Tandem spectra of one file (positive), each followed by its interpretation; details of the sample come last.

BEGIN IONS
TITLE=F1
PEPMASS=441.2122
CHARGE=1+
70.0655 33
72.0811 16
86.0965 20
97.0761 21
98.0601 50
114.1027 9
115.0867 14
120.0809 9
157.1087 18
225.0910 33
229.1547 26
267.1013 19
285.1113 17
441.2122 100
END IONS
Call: Assigned ions: 229.1547 C11H21N2O3+, 225.0910 C15H13O2+, 98.0601 C5H8NO+, 70.0655 C4H8N+. C23H29N4O5+; most likely C23H28N4O5 as [M+H]+. No structure assigned. Estimated probability 0.76. Retention time: 2.6 min.
Chance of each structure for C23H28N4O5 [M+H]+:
- N=C(N)NCCCCNC(=O)C1c2cc(CCC(=O)O)ccc2OC1c1ccc(O)cc1 (in silico) 0.13
- N=C(N)NCCCCNC(=O)C1C(c2ccc(O)cc2)C(C(=O)O)C1c1ccc(O)cc1 (in silico) 0.03
- other 0.84

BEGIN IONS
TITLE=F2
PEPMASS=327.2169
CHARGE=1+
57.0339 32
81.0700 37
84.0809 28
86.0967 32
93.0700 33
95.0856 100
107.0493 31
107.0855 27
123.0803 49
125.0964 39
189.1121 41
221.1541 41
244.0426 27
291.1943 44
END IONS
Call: By mass alone: 107.0855 C8H11+, 95.0856 C7H11+, 93.0700 C7H9+, 86.0967 C5H12N+, 84.0809 C5H10N+, 81.0700 C6H9+, 57.0339 C3H5O+. Often a marker: 86.0967 (leucine or isoleucine immonium), 84.0809 (lysine or pipecolate immonium); isomers are possible. Retention time: 2.6 min.

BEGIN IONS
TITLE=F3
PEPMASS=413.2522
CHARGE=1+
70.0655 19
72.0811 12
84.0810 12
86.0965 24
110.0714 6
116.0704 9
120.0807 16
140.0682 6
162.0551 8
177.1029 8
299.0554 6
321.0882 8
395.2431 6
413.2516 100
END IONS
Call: Mass differences fit H2O to 395.2431. By mass alone: 120.0807 C8H10N+, 116.0704 C5H10NO2+, 86.0965 C5H12N+, 84.0810 C5H10N+, 72.0811 C4H10N+, 70.0655 C4H8N+. Often a marker: 120.0807 (phenylalanine immonium), 86.0965 (leucine or isoleucine immonium), 84.0810 (lysine or pipecolate immonium); isomers are possible. Retention time: 2.6 min.

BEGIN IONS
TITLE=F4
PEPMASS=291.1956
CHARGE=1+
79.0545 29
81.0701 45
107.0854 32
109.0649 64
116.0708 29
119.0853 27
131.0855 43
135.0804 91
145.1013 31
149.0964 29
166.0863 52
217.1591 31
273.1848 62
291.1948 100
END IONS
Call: Mass differences fit H2O to 273.1848. By mass alone: 145.1013 C11H13+, 131.0855 C10H11+, 119.0853 C9H11+, 107.0854 C8H11+, 81.0701 C6H9+, 79.0545 C6H7+. Retention time: 2.6 min.

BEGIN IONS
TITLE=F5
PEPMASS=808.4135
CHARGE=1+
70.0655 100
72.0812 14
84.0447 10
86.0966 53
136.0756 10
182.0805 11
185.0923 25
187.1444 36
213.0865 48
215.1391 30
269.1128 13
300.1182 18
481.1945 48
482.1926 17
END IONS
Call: Fragments: 86.0966 C5H12N+, 70.0655 C4H8N+. C37H58N7O13+; most likely C37H57N7O13 as [M+H]+. No structure assigned. Estimated probability 0.75. Retention time: 2.6 min.

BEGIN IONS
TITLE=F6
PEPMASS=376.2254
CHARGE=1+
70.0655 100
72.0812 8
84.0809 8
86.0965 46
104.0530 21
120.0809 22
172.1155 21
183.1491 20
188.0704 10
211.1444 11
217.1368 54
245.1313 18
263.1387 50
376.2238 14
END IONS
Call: Peaks explained: 263.1387 C14H19N2O3+, 120.0809 C8H10N+, 86.0965 C5H12N+, 70.0655 C4H8N+. C20H30N3O4+; most likely C20H29N3O4 as [M+H]+. No structure assigned. Estimated probability 0.75. Retention time: 2.6 min.

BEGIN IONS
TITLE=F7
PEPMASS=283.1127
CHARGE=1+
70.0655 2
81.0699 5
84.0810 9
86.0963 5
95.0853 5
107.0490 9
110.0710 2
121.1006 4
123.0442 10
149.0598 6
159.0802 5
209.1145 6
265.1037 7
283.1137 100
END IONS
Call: Mass differences fit H2O to 265.1037. By mass alone: 95.0853 C7H11+, 86.0963 C5H12N+, 84.0810 C5H10N+, 81.0699 C6H9+, 70.0655 C4H8N+. Often a marker: 86.0963 (leucine or isoleucine immonium), 84.0810 (lysine or pipecolate immonium), 70.0655 (proline immonium); isomers are possible. Formula candidates: C13H19N2O3S+, score 0.11. Retention time: 2.6 min.

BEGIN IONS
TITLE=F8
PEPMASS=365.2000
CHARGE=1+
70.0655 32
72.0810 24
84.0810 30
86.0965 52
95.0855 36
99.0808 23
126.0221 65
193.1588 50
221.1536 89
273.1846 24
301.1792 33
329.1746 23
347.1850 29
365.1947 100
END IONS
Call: By mass alone: 95.0855 C7H11+, 86.0965 C5H12N+, 84.0810 C5H10N+, 72.0810 C4H10N+, 70.0655 C4H8N+. Often a marker: 86.0965 (leucine or isoleucine immonium), 84.0810 (lysine or pipecolate immonium), 70.0655 (proline immonium); isomers are possible. Retention time: 2.6 min.

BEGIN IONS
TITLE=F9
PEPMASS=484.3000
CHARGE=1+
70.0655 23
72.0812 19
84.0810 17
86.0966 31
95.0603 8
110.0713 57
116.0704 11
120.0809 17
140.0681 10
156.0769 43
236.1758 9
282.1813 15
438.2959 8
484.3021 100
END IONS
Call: Mass differences fit CH2O2 to 438.2959. Ion formula probably C24H42N3O7+. This scan alone may not settle the call. Estimated probability 0.51. Retention time: 2.6 min.

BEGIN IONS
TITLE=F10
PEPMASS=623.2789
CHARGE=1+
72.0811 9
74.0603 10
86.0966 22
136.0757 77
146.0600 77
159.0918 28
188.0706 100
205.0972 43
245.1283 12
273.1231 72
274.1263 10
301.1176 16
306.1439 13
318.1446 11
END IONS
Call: Ion formula probably C31H39N6O8+. Estimated probability 0.76. Retention time: 2.6 min.

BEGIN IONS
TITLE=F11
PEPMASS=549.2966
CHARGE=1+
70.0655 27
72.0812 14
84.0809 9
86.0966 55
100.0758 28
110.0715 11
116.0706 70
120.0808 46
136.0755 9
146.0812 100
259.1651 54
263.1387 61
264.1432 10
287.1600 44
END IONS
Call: Fragments: 146.0812 C6H12NO3+, 116.0706 C5H10NO2+. C27H41N4O8+; most likely C27H40N4O8 as [M+H]+. No structure assigned. Estimated probability 0.72. Retention time: 2.7 min.

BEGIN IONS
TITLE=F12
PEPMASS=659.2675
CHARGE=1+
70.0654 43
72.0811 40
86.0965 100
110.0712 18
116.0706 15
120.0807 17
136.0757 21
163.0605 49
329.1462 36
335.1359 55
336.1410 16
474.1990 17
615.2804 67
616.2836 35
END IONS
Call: Mass differences fit CO2 to 615.2804. C33H40N4NaO9+; most likely C33H40N4O9 as [M+Na]+. No structure assigned. This ion alone may not settle the call. Estimated probability 0.76. Retention time: 2.7 min.

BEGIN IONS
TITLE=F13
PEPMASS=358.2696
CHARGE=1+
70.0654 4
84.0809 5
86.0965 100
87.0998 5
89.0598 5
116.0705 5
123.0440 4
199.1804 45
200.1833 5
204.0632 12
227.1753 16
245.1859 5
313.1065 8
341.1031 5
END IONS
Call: Fragment formulas: 199.1804 C11H23N2O+, 86.0965 C5H12N+. C18H36N3O4+; most likely C18H35N3O4 as [M+H]+. No structure assigned. Estimated probability 0.95. Retention time: 2.7 min.
Chance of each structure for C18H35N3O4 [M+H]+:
- Leu-leu-leu, CC(C)CC(N)C(=O)NC(CC(C)C)C(=O)NC(CC(C)C)C(=O)O 0.15
- Ile-Ile-Ile, CCC(C)C(N)C(=O)NC(C(=O)NC(C(=O)O)C(C)CC)C(C)CC 0.04
- other 0.81

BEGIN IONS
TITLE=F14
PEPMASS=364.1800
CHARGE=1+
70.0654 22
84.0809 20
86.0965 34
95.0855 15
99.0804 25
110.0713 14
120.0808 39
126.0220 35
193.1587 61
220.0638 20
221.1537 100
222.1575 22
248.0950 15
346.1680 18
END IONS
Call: Assigned ions: 221.1537 C14H21O2+, 193.1587 C13H21O+, 126.0220 C2H8NO3S+, 120.0808 C8H10N+, 99.0804 C6H11O+, 86.0965 C5H12N+. C16H30NO6S+; most likely C16H29NO6S as [M+H]+. No structure assigned. Likely class: Fatty Acyls. Estimated probability 0.89. Retention time: 2.7 min.
Chance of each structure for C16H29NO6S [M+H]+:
- CCCCCC(=O)CCC(=O)CCCCC(=O)NCCS(=O)(=O)O (in silico) 0.15
- CCCCCC(=O)CCCC(=O)CCCC(=O)NCCS(=O)(=O)O (in silico) 0.03
- other 0.82

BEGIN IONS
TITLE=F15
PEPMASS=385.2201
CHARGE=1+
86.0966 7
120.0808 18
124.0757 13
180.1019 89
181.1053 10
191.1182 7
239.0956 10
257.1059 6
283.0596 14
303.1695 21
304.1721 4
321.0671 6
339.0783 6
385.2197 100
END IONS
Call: By mass alone: 120.0808 C8H10N+, 86.0966 C5H12N+. Often a marker: 120.0808 (phenylalanine immonium); isomers are possible. Retention time: 2.7 min.

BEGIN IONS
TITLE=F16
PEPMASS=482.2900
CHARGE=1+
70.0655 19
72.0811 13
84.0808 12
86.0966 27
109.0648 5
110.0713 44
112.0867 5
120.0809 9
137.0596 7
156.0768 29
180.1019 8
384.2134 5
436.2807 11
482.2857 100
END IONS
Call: By mass alone: 120.0809 C8H10N+, 86.0966 C5H12N+, 84.0808 C5H10N+, 72.0811 C4H10N+, 70.0655 C4H8N+. Often a marker: 120.0809 (phenylalanine immonium), 86.0966 (leucine or isoleucine immonium), 84.0808 (lysine or pipecolate immonium); isomers are possible. Retention time: 2.7 min.

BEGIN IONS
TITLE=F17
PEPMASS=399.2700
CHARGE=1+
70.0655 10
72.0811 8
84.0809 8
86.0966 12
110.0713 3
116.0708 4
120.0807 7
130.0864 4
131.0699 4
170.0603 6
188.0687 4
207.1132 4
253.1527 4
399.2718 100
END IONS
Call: By mass alone: 120.0807 C8H10N+, 116.0708 C5H10NO2+, 86.0966 C5H12N+, 84.0809 C5H10N+, 72.0811 C4H10N+, 70.0655 C4H8N+. Often a marker: 120.0807 (phenylalanine immonium), 86.0966 (leucine or isoleucine immonium), 84.0809 (lysine or pipecolate immonium); isomers are possible. Retention time: 2.7 min.

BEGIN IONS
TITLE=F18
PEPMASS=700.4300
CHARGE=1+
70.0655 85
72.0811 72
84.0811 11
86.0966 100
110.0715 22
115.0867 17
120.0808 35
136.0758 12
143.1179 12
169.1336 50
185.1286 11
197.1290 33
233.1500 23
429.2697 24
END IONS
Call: By mass alone: 120.0808 C8H10N+, 115.0867 C5H11N2O+, 86.0966 C5H12N+, 84.0811 C5H10N+, 72.0811 C4H10N+, 70.0655 C4H8N+. Often a marker: 120.0808 (phenylalanine immonium), 86.0966 (leucine or isoleucine immonium), 70.0655 (proline immonium); isomers are possible. Retention time: 2.7 min.

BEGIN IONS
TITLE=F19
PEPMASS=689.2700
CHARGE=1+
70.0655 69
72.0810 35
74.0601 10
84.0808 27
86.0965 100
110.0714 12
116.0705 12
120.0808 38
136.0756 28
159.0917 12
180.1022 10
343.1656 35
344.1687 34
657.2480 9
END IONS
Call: By mass alone: 159.0917 C10H11N2+, 120.0808 C8H10N+, 116.0705 C5H10NO2+, 86.0965 C5H12N+, 84.0808 C5H10N+, 74.0601 C3H8NO+, 72.0810 C4H10N+, 70.0655 C4H8N+. Often a marker: 120.0808 (phenylalanine immonium), 86.0965 (leucine or isoleucine immonium), 84.0808 (lysine or pipecolate immonium); isomers are possible. Retention time: 2.7 min.

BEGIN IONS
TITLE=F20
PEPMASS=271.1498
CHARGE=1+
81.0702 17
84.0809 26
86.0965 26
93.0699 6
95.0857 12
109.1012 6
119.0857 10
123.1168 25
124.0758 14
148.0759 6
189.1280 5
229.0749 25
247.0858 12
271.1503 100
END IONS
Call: By mass alone: 119.0857 C9H11+, 109.1012 C8H13+, 95.0857 C7H11+, 93.0699 C7H9+, 81.0702 C6H9+. Retention time: 2.7 min.

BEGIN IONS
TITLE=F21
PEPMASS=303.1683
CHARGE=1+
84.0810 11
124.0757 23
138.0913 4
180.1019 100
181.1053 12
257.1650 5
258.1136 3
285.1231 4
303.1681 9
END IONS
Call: Peaks explained: 180.1019 C10H14NO2+, 124.0757 C7H10NO+, 84.0810 C5H10N+. Ion formula probably C17H23N2O3+. Estimated probability 0.53. Retention time: 2.7 min.

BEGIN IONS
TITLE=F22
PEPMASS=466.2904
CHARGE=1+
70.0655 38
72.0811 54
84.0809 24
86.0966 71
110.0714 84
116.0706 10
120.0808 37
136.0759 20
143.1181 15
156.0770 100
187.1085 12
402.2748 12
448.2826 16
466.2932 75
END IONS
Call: Mass differences fit CH2O2 + H2O to 402.2748. Assigned ions: 156.0770 C6H10N3O2+, 110.0714 C5H8N3+. Ion formula probably C24H40N3O6+. Estimated probability 0.53. Retention time: 2.7 min.

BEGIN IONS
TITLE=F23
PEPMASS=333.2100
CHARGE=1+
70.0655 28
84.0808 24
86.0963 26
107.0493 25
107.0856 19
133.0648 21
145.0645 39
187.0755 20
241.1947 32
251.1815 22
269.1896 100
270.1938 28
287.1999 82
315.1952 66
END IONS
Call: By mass alone: 107.0856 C8H11+, 86.0963 C5H12N+, 84.0808 C5H10N+, 70.0655 C4H8N+. Often a marker: 86.0963 (leucine or isoleucine immonium), 84.0808 (lysine or pipecolate immonium), 70.0655 (proline immonium); isomers are possible. Retention time: 2.7 min.

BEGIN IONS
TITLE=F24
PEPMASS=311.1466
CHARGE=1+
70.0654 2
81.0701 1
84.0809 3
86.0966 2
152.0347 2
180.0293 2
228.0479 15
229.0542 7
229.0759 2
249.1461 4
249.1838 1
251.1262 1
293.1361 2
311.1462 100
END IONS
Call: Mass differences fit H2O to 293.1361. By mass alone: 86.0966 C5H12N+, 84.0809 C5H10N+, 81.0701 C6H9+, 70.0654 C4H8N+. Often a marker: 84.0809 (lysine or pipecolate immonium); isomers are possible. Retention time: 2.7 min.

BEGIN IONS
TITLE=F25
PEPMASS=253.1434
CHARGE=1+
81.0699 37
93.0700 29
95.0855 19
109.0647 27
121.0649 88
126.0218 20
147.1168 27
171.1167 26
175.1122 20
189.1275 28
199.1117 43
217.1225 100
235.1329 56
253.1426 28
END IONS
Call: Mass differences fit H2O to 235.1329, 2 H2O to 217.1225, 3 H2O to 199.1117, CH2O2 + H2O to 189.1275. By mass alone: 147.1168 C11H15+, 95.0855 C7H11+, 93.0700 C7H9+, 81.0699 C6H9+. Retention time: 2.7 min.

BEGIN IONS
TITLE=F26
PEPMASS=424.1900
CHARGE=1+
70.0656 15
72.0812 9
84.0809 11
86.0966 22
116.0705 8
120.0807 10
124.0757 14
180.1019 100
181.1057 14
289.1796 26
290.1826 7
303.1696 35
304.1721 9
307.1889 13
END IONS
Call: By mass alone: 120.0807 C8H10N+, 116.0705 C5H10NO2+, 86.0966 C5H12N+, 84.0809 C5H10N+, 72.0812 C4H10N+, 70.0656 C4H8N+. Often a marker: 86.0966 (leucine or isoleucine immonium), 70.0656 (proline immonium); isomers are possible. Formula candidates: C20H30N3O5S+, score 0.15. Retention time: 2.7 min.

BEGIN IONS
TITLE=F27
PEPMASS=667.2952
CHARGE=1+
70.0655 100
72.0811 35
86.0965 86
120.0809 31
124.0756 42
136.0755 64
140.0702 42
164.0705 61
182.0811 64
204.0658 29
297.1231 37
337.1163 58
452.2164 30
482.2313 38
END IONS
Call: Ion formula probably C34H43N4O10+. This scan alone may not settle the call. Estimated probability 0.67. Retention time: 2.8 min.

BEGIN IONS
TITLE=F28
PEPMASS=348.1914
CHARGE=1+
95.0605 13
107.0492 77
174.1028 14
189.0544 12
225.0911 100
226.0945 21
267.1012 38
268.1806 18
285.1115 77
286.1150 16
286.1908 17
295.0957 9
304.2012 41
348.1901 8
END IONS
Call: Mass differences fit CO2 to 304.2012. By mass alone: 95.0605 C5H7N2+. Formula candidates: C18H26N3O4+, score 0.37. Retention time: 2.8 min.

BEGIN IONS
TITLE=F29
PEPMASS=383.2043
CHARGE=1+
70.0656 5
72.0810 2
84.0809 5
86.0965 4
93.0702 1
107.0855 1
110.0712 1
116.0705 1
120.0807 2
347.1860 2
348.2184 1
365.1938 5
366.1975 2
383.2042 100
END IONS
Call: Mass differences fit H2O to 365.1938. By mass alone: 120.0807 C8H10N+, 116.0705 C5H10NO2+, 107.0855 C8H11+, 93.0702 C7H9+, 86.0965 C5H12N+, 84.0809 C5H10N+, 72.0810 C4H10N+, 70.0656 C4H8N+. Often a marker: 120.0807 (phenylalanine immonium), 86.0965 (leucine or isoleucine immonium), 84.0809 (lysine or pipecolate immonium); isomers are possible. Formula candidates: C14H32N4O6P+, score 0.15. Retention time: 2.8 min.

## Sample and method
Organism: Mus musculus
MS platform: Q Exactive
Preparation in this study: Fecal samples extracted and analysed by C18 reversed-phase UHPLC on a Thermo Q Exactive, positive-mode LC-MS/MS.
Sample: material: feces; time: day 4 of sleep disruption; method: C18 RP UHPLC, Q Exactive, positive mode; medium: regular chow diet; strain: C57BL/6N; latitude and longitude as deposited: 42.06 N, 87.67 W; treatment: sleep disruption
Title: ONR MouseStudy
Keywords: Sleep Disruption
